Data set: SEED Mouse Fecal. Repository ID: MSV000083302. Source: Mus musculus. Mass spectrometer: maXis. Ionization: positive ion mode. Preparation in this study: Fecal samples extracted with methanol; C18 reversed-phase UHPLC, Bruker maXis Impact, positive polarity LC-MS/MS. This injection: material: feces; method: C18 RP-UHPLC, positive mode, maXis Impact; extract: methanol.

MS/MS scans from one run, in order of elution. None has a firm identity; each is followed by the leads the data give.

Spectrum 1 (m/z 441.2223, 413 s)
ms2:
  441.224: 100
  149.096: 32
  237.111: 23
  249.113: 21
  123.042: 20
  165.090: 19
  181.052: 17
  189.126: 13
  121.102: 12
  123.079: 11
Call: Best ion formula, uncertain: C24H34NaO6+. A better scan would help confirm this. Confidence 0.87.

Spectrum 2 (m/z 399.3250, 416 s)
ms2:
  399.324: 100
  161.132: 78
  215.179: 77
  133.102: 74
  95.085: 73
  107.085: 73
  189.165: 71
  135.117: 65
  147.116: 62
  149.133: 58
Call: Likely formula C27H46O4 ([M+H-2H2O]+, ion C27H43O2+). Class: Steroids and steroid derivatives. Confidence 0.74.
Candidates, with the chance of each: 3beta,7beta-Dihydroxy-5beta-cholestan-26-oic acid, CC(CCCC(C)C1CCC2C3C(O)CC4CC(O)CCC4(C)C3CCC12C)C(=O)O as [M+H-2H2O]+: 0.21; 3-hydroxy-5-cholestenoic acid, CC(CCCC(C)C1CCC2C3CC=C4CC(O)CCC4(C)C3CCC12C)C(=O)O as [M+H-H2O]+: 0.20; not listed: 0.59

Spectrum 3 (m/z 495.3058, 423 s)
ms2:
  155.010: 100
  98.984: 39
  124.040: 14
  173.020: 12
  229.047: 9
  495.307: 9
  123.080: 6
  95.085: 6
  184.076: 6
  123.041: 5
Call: Peaks explained: 155.010 C3H8O5P+, 98.984 H4O4P+. A weak lead: LPG O-18:2, C24H47O8P, [M+H]+. Confidence 0.57.

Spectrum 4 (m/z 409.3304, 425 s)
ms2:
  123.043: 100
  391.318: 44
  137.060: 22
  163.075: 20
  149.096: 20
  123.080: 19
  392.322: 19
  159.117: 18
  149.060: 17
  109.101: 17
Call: Losses from the precursor: H2O to 391.318. Best ion formula, uncertain: C25H45O4+. Confidence 0.76.

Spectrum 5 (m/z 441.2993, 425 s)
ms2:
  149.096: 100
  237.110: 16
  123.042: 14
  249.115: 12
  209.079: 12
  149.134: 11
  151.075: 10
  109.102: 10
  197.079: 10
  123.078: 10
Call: Best ion formula, uncertain: C28H41O4+. A better scan would help confirm this. Confidence 0.89.
Candidates for C28H40O4 [M+H]+, with the chance of each: CC(=O)C1=C(O)C2(CC=C(C)C)CC(CC=C(C)C)C(C)(C)C(CC=C(C)C)(C1=O)C2=O: 0.05; CC(C)=CCCC(C)=CCC1(CC=C(C)C)C(=O)C(CC=C(C)C)=C(O)C(C(=O)O)=C1C: 0.03; CC(C)=CCC(=O)C1=C(O)C2(C)CC(CC=C(C)C)C(C)(C)C(CC=C(C)C)(C1=O)C2=O: 0.03; not listed: 0.89

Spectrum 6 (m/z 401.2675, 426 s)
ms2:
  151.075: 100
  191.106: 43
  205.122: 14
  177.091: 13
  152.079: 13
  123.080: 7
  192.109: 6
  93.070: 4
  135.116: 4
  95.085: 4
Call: Fragment formulas: 205.122 C13H17O2+, 191.106 C12H15O2+, 151.075 C9H11O2+. [M+H]+ of C25H36O4; best candidate, uncertain: 11'-carboxy-gamma-tocotrienol, CC(=CCCC1(C)CCc2cc(O)c(C)c(C)c2O1)CCC=C(C)CCC(=O)O. Class: Prenol lipids. Confidence 0.56.
Candidates for C25H36O4 [M+H]+, with the chance of each: 11'-carboxy-gamma-tocotrienol, CC(=CCCC1(C)CCc2cc(O)c(C)c(C)c2O1)CCC=C(C)CCC(=O)O: 0.56; not listed: 0.44

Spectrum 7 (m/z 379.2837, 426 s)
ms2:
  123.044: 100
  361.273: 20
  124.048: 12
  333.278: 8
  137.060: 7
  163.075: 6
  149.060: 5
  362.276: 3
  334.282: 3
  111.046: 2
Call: Losses from the precursor: H2O to 361.273. Assigned ions: 361.273 C23H37O3+, 333.278 C22H37O2+, 163.075 C10H11O2+, 149.060 C9H9O2+, 137.060 C8H9O2+. Likely formula C23H38O4 ([M+H]+, ion C23H39O4+). Confidence 0.80.
Candidates for C23H38O4 [M+H]+, with the chance of each: 17-(3,5-dihydroxyphenyl)heptadecanoic acid, O=C(O)CCCCCCCCCCCCCCCCc1cc(O)cc(O)c1 (in silico): 0.13; CC(CCCCCCCCCCCCCCc1cc(O)cc(O)c1)C(=O)O (in silico): 0.03; not listed: 0.84

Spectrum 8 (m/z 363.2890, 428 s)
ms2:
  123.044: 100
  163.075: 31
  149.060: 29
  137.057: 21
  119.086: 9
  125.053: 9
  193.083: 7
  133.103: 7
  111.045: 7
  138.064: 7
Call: The ion is C23H39O3+. A better scan would help confirm this. Confidence 0.97.

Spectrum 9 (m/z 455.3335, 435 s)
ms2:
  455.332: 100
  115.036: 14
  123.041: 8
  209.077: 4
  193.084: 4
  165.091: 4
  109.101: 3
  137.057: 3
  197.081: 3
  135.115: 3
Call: Best ion formula, uncertain: C24H48NaO6+. A better scan would help confirm this. Confidence 0.77.

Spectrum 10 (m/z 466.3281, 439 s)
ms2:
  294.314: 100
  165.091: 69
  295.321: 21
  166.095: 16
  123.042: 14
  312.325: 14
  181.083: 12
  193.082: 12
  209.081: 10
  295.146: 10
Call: Best ion formula, uncertain: C23H49NO6P+. Class: Glycerophospholipids. Confidence 0.80.

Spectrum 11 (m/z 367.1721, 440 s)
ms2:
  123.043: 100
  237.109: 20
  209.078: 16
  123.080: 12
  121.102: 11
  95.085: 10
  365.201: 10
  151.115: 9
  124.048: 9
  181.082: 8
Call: Best ion formula, uncertain: C17H28NaO7+. This spectrum alone may not be enough to confirm it. Confidence 0.64.

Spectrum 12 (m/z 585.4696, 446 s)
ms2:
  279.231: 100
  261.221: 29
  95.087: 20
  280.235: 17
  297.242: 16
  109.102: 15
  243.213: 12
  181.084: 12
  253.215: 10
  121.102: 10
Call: Peaks explained: 297.242 C18H33O3+, 279.231 C18H31O2+, 261.221 C18H29O+, 95.087 C7H11+. Best ion formula, uncertain: C34H65O7+.

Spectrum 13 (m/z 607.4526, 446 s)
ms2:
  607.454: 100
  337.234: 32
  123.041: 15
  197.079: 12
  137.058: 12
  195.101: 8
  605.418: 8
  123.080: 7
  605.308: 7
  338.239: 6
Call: Best ion formula, uncertain: C34H64NaO7+. A better scan would help confirm this. Confidence 0.74.

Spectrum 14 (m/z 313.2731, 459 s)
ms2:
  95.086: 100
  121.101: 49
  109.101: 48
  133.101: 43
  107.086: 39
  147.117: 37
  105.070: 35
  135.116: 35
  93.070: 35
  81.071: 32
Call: Likely formula C19H36O3 ([M+H]+, ion C19H37O3+). Confidence 0.79.

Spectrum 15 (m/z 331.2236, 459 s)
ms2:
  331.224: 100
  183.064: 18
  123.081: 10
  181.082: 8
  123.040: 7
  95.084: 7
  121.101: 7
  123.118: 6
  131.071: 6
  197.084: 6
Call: Low-mass fragments fit 123.118 C9H15+.

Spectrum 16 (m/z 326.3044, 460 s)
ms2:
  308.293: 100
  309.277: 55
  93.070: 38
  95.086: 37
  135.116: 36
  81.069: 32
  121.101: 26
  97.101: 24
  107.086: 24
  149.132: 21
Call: Losses from the precursor: NH3 to 309.277, H2O to 308.293. A weak lead: NAE 18:1, C20H39NO2, [M+H]+. Confidence 0.50.

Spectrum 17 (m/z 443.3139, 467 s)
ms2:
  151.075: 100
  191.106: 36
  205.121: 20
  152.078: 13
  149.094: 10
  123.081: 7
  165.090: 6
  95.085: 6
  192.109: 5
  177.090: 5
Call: Fragment formulas: 205.121 C13H17O2+, 191.106 C12H15O2+, 151.075 C9H11O2+, 123.081 C8H11O+. Tentatively CC(=CCCC1(C)CCc2c(C)c(O)cc(C)c2O1)CCC=C(C)CCCC(C)C(=O)O or a related isomer (C28H42O4, [M+H]+). Class: Prenol lipids. Confidence 0.52.
Candidates for C28H42O4 [M+H]+, with the chance of each: CC(=CCCC1(C)CCc2c(C)c(O)cc(C)c2O1)CCC=C(C)CCCC(C)C(=O)O: 0.08; COc1cc(C)c2c(c1)CCC(C)(CCC=C(C)CCC=C(C)CCCC(C)C(=O)O)O2: 0.08; CC(=CCCC1(C)CCc2cc(O)c(C)c(C)c2O1)CCC=C(C)CCCC(C)C(=O)O (in silico): 0.07; COC(=O)C(C)CCCC(C)=CCCC(C)=CCCC1(C)CCc2cc(O)cc(C)c2O1: 0.04; not listed: 0.73

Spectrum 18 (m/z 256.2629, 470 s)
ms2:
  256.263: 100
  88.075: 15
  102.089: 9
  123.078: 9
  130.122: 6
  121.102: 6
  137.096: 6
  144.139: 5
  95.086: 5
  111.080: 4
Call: Main product ions: 144.139 C8H18NO+, 130.122 C7H16NO+, 121.102 C9H13+, 88.075 C4H10NO+. Likely formula C16H33NO ([M+H]+, ion C16H34NO+). Class: Fatty Acyls. Confidence 0.87.

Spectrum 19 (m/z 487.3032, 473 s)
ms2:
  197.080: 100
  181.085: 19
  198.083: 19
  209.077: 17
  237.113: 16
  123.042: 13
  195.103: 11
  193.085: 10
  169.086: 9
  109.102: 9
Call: Best ion formula, uncertain: C29H43O6+. Confidence 0.75.

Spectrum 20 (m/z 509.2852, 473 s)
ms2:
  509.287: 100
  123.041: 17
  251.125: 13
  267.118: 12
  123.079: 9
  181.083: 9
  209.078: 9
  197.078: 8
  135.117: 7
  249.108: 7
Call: Best ion formula, uncertain: C29H42NaO6+. This ion alone may not settle the call. Confidence 0.76.

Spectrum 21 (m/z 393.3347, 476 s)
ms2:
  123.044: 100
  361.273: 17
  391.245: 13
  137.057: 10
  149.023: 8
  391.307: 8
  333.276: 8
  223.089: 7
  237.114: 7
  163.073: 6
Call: Likely formula C25H44O3 ([M+H]+, ion C25H45O3+). A better scan would help confirm this. Confidence 0.87.

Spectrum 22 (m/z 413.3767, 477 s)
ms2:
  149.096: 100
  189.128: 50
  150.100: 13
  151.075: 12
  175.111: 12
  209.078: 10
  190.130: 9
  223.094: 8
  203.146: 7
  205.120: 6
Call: Likely alpha-Tocopherol, Cc1c(C)c2c(c(C)c1O)CCC(C)(CCCC(C)CCCC(C)CCCC(C)C)O2 or a close isomer (C29H50O2, [M+H-H2O]+). A better scan would help confirm this. Confidence 0.87.
Candidates for C29H50O2 [M+H-H2O]+, with the chance of each: alpha-Tocopherol, Cc1c(C)c2c(c(C)c1O)CCC(C)(CCCC(C)CCCC(C)CCCC(C)C)O2: 0.87; not listed: 0.13

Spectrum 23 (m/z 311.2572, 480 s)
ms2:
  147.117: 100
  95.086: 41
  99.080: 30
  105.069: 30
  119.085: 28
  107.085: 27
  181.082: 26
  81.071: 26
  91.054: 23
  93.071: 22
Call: Assigned ions: 147.117 C11H15+, 105.069 C8H9+, 99.080 C6H11O+, 95.086 C7H11+. A weak lead: FA 18:2;O methyl ester, C19H34O3, [M+H]+. Confidence 0.54.

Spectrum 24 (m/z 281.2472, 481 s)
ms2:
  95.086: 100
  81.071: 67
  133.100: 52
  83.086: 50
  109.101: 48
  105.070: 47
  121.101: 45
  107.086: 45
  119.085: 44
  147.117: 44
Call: Fragments: 133.100 C10H13+, 109.101 C8H13+, 105.070 C8H9+, 95.086 C7H11+, 83.086 C6H11+, 81.071 C6H9+. A weak lead: FA 18:1;O, C18H34O3, [M+H-H2O]+. Confidence 0.56.

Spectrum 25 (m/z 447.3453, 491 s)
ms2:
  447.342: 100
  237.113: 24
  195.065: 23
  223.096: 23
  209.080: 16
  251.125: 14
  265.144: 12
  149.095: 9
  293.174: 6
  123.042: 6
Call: Best ion formula, uncertain: C26H48NaO4+. A better scan would help confirm this.

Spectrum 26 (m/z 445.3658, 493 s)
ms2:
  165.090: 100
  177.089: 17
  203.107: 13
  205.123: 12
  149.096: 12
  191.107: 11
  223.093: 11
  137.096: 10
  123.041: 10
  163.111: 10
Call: The ion is C29H49O3+. A better scan would help confirm this. Confidence 0.95.

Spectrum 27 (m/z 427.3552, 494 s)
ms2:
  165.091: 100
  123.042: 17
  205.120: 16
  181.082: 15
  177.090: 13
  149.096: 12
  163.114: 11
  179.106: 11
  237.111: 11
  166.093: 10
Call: Main product ions: 179.106 C11H15O2+, 177.090 C11H13O2+, 165.091 C10H13O2+, 149.096 C10H13O+. Best ion formula, uncertain: C29H47O2+. Confidence 0.56.
Candidates for C29H46O2 [M+H]+, with the chance of each: CC(C)=CCCC(C)=CCCC(C)CCCC1(C)CCc2c(C)c(O)c(C)c(C)c2O1: 0.10; not listed: 0.90

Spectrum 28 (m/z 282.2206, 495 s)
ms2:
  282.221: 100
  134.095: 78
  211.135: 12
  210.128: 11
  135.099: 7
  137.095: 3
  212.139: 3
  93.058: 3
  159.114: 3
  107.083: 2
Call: Main product ions: 210.128 C15H16N+, 134.095 C9H12N+. [M+H]+ of C20H27N; best candidate, uncertain: N-phenyl-4-(2,4,4-trimethylpentan-2-yl)aniline, CC(C)(C)CC(C)(C)c1ccc(Nc2ccccc2)cc1. Class: Benzene and substituted derivatives. Confidence 0.57.
Candidates for C20H27N [M+H]+, with the chance of each: N-phenyl-4-(2,4,4-trimethylpentan-2-yl)aniline, CC(C)(C)CC(C)(C)c1ccc(Nc2ccccc2)cc1: 0.57; DBDPA, CC(C)(C)c1ccc(Nc2ccc(C(C)(C)C)cc2)cc1: 0.10; 4-(2-methylheptan-2-yl)-N-phenylaniline, CCCCCC(C)(C)c1ccc(Nc2ccccc2)cc1: 0.06; not listed: 0.27

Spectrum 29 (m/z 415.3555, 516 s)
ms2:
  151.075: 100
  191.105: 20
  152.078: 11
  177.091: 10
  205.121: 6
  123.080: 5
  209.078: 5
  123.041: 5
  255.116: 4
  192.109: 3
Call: Formula candidates: C28H47O2+ (score 0.54, explains 45%).

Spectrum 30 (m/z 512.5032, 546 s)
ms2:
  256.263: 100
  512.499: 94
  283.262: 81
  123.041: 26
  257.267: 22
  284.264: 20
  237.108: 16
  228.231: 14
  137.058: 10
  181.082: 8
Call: Formula candidates: C32H66NO3+ (score 0.48, explains 40%).

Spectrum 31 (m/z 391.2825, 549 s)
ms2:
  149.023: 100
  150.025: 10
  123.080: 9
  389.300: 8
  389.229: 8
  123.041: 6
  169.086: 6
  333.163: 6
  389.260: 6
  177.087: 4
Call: Likely formula C24H38O4 ([M+H]+, ion C24H39O4+). Class: Benzene and substituted derivatives. Confidence 0.87.

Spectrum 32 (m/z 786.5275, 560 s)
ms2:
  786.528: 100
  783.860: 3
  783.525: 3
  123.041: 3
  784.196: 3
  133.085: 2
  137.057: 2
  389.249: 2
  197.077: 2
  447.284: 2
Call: Not annotated.

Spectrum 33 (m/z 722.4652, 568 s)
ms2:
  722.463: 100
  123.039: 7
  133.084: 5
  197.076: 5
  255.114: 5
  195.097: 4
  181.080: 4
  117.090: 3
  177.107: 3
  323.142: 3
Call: Unknown.

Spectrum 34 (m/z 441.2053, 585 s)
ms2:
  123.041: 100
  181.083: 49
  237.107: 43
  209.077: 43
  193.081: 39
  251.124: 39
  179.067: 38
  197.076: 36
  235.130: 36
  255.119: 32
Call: Likely formula C20H34O9 ([M+Na]+, ion C20H34NaO9+). A better scan would help confirm this. Confidence 0.81.
